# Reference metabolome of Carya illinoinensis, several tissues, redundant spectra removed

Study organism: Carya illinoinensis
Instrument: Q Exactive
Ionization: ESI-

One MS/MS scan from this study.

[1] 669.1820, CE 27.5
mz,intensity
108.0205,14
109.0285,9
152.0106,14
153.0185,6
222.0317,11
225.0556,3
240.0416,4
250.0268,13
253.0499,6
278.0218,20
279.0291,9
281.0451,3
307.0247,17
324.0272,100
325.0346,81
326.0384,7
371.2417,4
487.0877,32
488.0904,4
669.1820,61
Ion formula probably C33H33O15-.
